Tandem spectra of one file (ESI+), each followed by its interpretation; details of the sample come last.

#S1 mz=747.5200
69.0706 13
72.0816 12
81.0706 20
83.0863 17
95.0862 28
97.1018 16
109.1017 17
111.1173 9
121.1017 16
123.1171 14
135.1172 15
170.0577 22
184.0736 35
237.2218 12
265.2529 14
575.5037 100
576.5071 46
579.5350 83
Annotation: Low-mass fragments fit 135.1172 C10H15+, 123.1171 C9H15+, 121.1017 C9H13+, 111.1173 C8H15+, 109.1017 C8H13+, 97.1018 C7H13+, 95.0862 C7H11+, 83.0863 C6H11+, 81.0706 C6H9+, 72.0816 C4H10N+, 69.0706 C5H9+. No confident formula. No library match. Retention time: 1008 s.

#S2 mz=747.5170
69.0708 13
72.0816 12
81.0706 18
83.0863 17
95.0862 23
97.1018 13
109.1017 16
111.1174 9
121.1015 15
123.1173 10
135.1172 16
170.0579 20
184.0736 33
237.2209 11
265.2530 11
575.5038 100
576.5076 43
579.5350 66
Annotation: Low-mass fragments fit 135.1172 C10H15+, 123.1173 C9H15+, 121.1015 C9H13+, 111.1174 C8H15+, 109.1017 C8H13+, 97.1018 C7H13+, 95.0862 C7H11+, 83.0863 C6H11+, 81.0706 C6H9+, 72.0816 C4H10N+, 69.0708 C5H9+. Candidate ion formulas, none certain: C42H71N2O9+ (96% of fragment height). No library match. Retention time: 1003 s.

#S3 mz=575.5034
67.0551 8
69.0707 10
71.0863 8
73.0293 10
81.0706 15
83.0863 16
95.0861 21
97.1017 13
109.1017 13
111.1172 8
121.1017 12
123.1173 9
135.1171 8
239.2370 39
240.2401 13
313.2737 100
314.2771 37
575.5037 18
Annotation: Best ion formula, uncertain: C37H67O4+. Retention time: 1012 s.
Fragment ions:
  67.0551: C5H7+
  69.0707: C5H9+
  71.0863: C5H11+
  73.0293: C3H5O2+
  81.0706: C6H9+
  83.0863: C6H11+
  95.0861: C7H11+
  97.1017: C7H13+
  109.1017: C8H13+
  111.1172: C8H15+
  121.1017: C9H13+
  123.1173: C9H15+
  135.1171: C10H15+
  239.2370: C16H31O+
  313.2737: C19H37O3+
  575.5037: precursor

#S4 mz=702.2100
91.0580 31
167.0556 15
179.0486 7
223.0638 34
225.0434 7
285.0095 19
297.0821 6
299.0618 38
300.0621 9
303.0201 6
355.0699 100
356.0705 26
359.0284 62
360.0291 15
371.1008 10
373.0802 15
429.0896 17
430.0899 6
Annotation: Reads as siloxane background ion. Retention time: 1017 s.

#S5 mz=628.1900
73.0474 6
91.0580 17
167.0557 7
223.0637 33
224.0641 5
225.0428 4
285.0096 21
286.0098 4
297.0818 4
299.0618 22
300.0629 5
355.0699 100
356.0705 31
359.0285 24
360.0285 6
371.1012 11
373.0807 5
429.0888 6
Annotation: Reads as siloxane background ion. Retention time: 1022 s.

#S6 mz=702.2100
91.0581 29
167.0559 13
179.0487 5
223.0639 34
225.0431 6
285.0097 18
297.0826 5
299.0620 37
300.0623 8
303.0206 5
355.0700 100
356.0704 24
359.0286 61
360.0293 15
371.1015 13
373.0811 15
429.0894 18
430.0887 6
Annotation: Reads as siloxane background ion. Retention time: 1009 s.

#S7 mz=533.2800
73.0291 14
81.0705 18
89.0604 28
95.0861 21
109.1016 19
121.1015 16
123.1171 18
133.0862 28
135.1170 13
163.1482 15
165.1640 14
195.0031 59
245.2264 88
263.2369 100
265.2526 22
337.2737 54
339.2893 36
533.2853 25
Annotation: Low-mass fragments fit 165.1640 C12H21+, 163.1482 C12H19+, 135.1170 C10H15+, 123.1171 C9H15+, 121.1015 C9H13+, 109.1016 C8H13+, 95.0861 C7H11+, 89.0604 C4H9O2+, 81.0705 C6H9+, 73.0291 C3H5O2+. No confident formula. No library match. Retention time: 1024 s.

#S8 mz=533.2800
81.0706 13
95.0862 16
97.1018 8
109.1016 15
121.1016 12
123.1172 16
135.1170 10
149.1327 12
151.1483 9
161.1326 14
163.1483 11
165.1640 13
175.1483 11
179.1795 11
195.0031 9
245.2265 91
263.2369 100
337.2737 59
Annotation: Low-mass fragments fit 165.1640 C12H21+, 163.1483 C12H19+, 161.1326 C12H17+, 151.1483 C11H19+, 149.1327 C11H17+, 135.1170 C10H15+, 123.1172 C9H15+, 121.1016 C9H13+, 109.1016 C8H13+, 97.1018 C7H13+, 95.0862 C7H11+, 81.0706 C6H9+. Candidate ion formulas, none certain: C22H45O14+ (96% of fragment height). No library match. Retention time: 1013 s.

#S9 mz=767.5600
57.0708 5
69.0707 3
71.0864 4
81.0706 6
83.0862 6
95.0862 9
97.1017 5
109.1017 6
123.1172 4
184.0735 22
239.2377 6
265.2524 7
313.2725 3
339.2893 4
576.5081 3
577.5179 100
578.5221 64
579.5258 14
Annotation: Low-mass fragments fit 109.1017 C8H13+, 95.0862 C7H11+, 83.0862 C6H11+, 81.0706 C6H9+. No confident formula. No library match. Retention time: 1022 s.

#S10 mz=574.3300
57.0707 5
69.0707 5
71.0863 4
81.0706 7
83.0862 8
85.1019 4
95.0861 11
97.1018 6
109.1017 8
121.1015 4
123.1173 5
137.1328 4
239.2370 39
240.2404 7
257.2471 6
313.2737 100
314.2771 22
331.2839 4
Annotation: A weak lead: SQMG 16:0, C25H48O11S, [M+NH4]+. Retention time: 1011 s.
Fragment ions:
  57.0707: C4H9+
  69.0707: C5H9+
  71.0863: C5H11+
  81.0706: C6H9+
  83.0862: C6H11+
  95.0861: C7H11+
  97.1018: C7H13+
  109.1017: C8H13+
  123.1173: C9H15+
  137.1328: C10H17+
  239.2370: C16H31O+
  313.2737: C19H37O3+

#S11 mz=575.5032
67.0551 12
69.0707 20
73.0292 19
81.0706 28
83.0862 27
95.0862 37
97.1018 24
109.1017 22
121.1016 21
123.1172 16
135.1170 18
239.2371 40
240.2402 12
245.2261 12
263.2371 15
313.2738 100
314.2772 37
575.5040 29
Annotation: Best ion formula, uncertain: C37H67O4+. Retention time: 1006 s.
Fragment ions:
  67.0551: C5H7+
  69.0707: C5H9+
  73.0292: C3H5O2+
  81.0706: C6H9+
  83.0862: C6H11+
  95.0862: C7H11+
  97.1018: C7H13+
  109.1017: C8H13+
  121.1016: C9H13+
  123.1172: C9H15+
  135.1170: C10H15+
  239.2371: C16H31O+
  263.2371: C18H31O+
  313.2738: C19H37O3+
  575.5040: precursor

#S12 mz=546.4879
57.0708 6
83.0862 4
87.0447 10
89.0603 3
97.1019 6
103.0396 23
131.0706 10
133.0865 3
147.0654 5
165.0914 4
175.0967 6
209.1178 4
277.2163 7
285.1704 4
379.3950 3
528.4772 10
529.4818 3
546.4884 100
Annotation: Neutral losses: H2O to 528.4772. Low-mass fragments fit 133.0865 C6H13O3+, 103.0396 C4H7O3+, 97.1019 C7H13+, 89.0603 C4H9O2+, 87.0447 C4H7O2+, 83.0862 C6H11+, 57.0708 C4H9+. No confident formula. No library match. Retention time: 1024 s.

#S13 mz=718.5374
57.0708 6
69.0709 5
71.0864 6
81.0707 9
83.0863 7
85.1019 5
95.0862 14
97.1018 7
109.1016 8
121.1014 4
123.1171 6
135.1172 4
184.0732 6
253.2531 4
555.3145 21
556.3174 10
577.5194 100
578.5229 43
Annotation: Best ion formula, uncertain: C39H77NO8P+. This scan alone may not settle the call. Retention time: 1019 s.
Fragment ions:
  57.0708: C4H9+
  69.0709: C5H9+
  71.0864: C5H11+
  81.0707: C6H9+
  83.0863: C6H11+
  85.1019: C6H13+
  95.0862: C7H11+
  97.1018: C7H13+
  109.1016: C8H13+
  121.1014: C9H13+
  123.1171: C9H15+
  184.0732: C5H15NO4P+
  253.2531: C17H33O+
  577.5194: C37H69O4+ loss of C2H8NO4P

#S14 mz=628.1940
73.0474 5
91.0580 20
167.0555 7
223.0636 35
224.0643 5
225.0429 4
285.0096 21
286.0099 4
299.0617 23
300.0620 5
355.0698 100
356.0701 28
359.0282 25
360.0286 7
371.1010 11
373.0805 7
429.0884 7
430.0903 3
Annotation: Reads as siloxane background ion. Retention time: 1016 s.

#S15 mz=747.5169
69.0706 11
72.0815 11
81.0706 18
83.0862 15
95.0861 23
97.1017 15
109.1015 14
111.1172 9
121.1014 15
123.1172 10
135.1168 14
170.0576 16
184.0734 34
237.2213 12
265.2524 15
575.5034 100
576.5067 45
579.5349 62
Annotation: Low-mass fragments fit 135.1168 C10H15+, 123.1172 C9H15+, 121.1014 C9H13+, 111.1172 C8H15+, 109.1015 C8H13+, 97.1017 C7H13+, 95.0861 C7H11+, 83.0862 C6H11+, 81.0706 C6H9+, 72.0815 C4H10N+, 69.0706 C5H9+. Candidate ion formulas, none certain: C42H71N2O9+ (96% of fragment height). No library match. Retention time: 1020 s.

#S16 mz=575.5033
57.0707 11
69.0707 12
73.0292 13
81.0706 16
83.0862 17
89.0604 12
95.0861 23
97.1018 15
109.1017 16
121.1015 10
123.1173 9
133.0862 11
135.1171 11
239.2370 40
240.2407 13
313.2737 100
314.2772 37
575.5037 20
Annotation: Best ion formula, uncertain: C37H67O4+. Retention time: 1018 s.
Fragment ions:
  57.0707: C4H9+
  69.0707: C5H9+
  73.0292: C3H5O2+
  81.0706: C6H9+
  83.0862: C6H11+
  95.0861: C7H11+
  97.1018: C7H13+
  109.1017: C8H13+
  121.1015: C9H13+
  123.1173: C9H15+
  135.1171: C10H15+
  239.2370: C16H31O+
  313.2737: C19H37O3+
  575.5037: precursor

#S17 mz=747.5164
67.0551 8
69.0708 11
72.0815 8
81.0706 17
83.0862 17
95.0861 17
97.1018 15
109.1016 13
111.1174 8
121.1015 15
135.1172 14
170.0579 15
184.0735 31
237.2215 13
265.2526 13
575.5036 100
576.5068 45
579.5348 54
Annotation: Low-mass fragments fit 135.1172 C10H15+, 121.1015 C9H13+, 111.1174 C8H15+, 109.1016 C8H13+, 97.1018 C7H13+, 95.0861 C7H11+, 83.0862 C6H11+, 81.0706 C6H9+, 72.0815 C4H10N+, 69.0708 C5H9+, 67.0551 C5H7+. Candidate ion formulas, none certain: C40H76O10P+ (97% of fragment height); C42H71N2O9+ (100% of fragment height). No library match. Retention time: 1014 s.

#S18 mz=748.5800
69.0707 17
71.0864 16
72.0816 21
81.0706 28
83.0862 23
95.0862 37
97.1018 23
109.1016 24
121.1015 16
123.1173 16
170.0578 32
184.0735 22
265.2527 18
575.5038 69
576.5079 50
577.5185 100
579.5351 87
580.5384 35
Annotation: Low-mass fragments fit 123.1173 C9H15+, 121.1015 C9H13+, 109.1016 C8H13+, 97.1018 C7H13+, 95.0862 C7H11+, 83.0862 C6H11+, 81.0706 C6H9+, 72.0816 C4H10N+, 71.0864 C5H11+, 69.0707 C5H9+. No confident formula. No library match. Retention time: 1011 s.

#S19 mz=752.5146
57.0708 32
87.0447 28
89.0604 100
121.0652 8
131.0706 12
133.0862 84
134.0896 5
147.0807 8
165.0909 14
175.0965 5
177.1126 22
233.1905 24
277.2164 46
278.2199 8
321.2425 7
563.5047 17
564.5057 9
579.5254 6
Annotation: Tentatively CC(C)(C)CC(C)(C)c1ccc(OCCOCCOCCOCCOCCOCCOCCOCCOCCOCCOCCOCCO)cc1 or a related isomer (C38H70O13, [M+NH4]+). Retention time: 1006 s.
Ranked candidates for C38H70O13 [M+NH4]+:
  CC(C)(C)CC(C)(C)c1ccc(OCCOCCOCCOCCOCCOCCOCCOCCOCCOCCOCCOCCO)cc1 41%
  CCCCCCCCc1ccc(OCCOCCOCCOCCOCCOCCOCCOCCOCCOCCOCCOCCO)cc1 10%
  something else 49%
Fragment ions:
  57.0708: C4H9+
  87.0447: C4H7O2+
  89.0604: C4H9O2+
  121.0652: C8H9O+
  131.0706: C6H11O3+
  133.0862: C6H13O3+
  147.0807: C10H11O+
  165.0909: C10H13O2+
  175.0965: C8H15O4+
  177.1126: C8H17O4+
  233.1905: C16H25O+
  277.2164: C18H29O2+
  321.2425: C20H33O3+
  563.5047: C36H67O4+ loss of C2H7NO9

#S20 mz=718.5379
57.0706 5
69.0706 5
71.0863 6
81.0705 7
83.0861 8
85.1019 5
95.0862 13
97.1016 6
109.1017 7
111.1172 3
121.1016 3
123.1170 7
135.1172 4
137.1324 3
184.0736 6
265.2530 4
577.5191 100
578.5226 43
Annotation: Composition C39H77NO8P+; not identified further. This scan alone may not settle the call. Retention time: 1011 s.
Fragment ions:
  57.0706: C4H9+
  69.0706: C5H9+
  71.0863: C5H11+
  81.0705: C6H9+
  83.0861: C6H11+
  85.1019: C6H13+
  95.0862: C7H11+
  97.1016: C7H13+
  109.1017: C8H13+
  123.1170: C9H15+
  135.1172: C10H15+
  184.0736: C5H15NO4P+
  577.5191: C37H69O4+ loss of C2H8NO4P

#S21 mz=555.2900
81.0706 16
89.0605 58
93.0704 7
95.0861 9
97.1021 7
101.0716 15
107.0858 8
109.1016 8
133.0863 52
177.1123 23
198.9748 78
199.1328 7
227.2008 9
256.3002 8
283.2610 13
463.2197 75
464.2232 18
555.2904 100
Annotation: Low-mass fragments fit 109.1016 C8H13+, 107.0858 C8H11+, 101.0716 C4H9N2O+, 97.1021 C7H13+, 95.0861 C7H11+, 93.0704 C7H9+, 89.0605 C4H9O2+, 81.0706 C6H9+. No confident formula. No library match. Retention time: 1011 s.

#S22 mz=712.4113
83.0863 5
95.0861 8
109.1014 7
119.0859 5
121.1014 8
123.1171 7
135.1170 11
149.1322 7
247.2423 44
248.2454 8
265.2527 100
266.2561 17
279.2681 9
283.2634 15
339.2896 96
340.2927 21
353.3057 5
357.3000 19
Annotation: Low-mass fragments fit 135.1170 C10H15+, 123.1171 C9H15+, 121.1014 C9H13+, 119.0859 C9H11+, 109.1014 C8H13+, 95.0861 C7H11+, 83.0863 C6H11+. No confident formula. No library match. Retention time: 1024 s.

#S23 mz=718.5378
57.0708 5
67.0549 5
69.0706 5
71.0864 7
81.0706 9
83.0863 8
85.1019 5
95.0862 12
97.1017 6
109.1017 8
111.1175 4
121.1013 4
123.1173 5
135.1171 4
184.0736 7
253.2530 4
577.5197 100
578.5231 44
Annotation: Best ion formula, uncertain: C39H77NO8P+. This scan alone may not settle the call. Retention time: 1003 s.
Fragment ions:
  57.0708: C4H9+
  67.0549: C5H7+
  69.0706: C5H9+
  71.0864: C5H11+
  81.0706: C6H9+
  83.0863: C6H11+
  85.1019: C6H13+
  95.0862: C7H11+
  97.1017: C7H13+
  109.1017: C8H13+
  121.1013: C9H13+
  123.1173: C9H15+
  184.0736: C5H15NO4P+
  577.5197: C37H69O4+ loss of C2H8NO4P

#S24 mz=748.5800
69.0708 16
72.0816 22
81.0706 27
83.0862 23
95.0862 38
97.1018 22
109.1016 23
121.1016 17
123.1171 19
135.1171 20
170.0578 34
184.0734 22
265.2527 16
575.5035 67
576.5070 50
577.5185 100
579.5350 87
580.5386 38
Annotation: Low-mass fragments fit 135.1171 C10H15+, 123.1171 C9H15+, 121.1016 C9H13+, 109.1016 C8H13+, 97.1018 C7H13+, 95.0862 C7H11+, 83.0862 C6H11+, 81.0706 C6H9+, 72.0816 C4H10N+, 69.0708 C5H9+. No confident formula. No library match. Retention time: 1003 s.

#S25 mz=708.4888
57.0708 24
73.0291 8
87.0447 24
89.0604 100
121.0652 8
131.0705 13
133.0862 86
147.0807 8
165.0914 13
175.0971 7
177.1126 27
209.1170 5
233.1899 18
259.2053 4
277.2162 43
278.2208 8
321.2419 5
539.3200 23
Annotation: Tentatively Octoxynol-11, CC(C)(C)CC(C)(C)c1ccc(OCCOCCOCCOCCOCCOCCOCCOCCOCCOCCOCCO)cc1 (C36H66O12, [M+NH4]+). Retention time: 1012 s.
Ranked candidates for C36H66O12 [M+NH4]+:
  Octoxynol-11, CC(C)(C)CC(C)(C)c1ccc(OCCOCCOCCOCCOCCOCCOCCOCCOCCOCCOCCO)cc1 56%
  CCCCCCCCc1ccc(OCCOCCOCCOCCOCCOCCOCCOCCOCCOCCOCCO)cc1 8%
  something else 36%
Fragment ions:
  57.0708: C4H9+
  73.0291: C3H5O2+
  87.0447: C4H7O2+
  89.0604: C4H9O2+
  121.0652: C8H9O+
  131.0705: C6H11O3+
  133.0862: C6H13O3+
  147.0807: C10H11O+
  165.0914: C10H13O2+
  175.0971: C8H15O4+
  177.1126: C8H17O4+
  233.1899: C16H25O+
  277.2162: C18H29O2+

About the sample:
Organism: Nostoc punctiforme
Mass spectrometer: Q Exactive
Preparation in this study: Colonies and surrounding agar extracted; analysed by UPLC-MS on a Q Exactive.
This injection: genotype: wild type; extract: colony and surrounding agar; strain: ATCC 29133 (PCC 73102)
Title: Nostoc punctiforme ATCC 29133
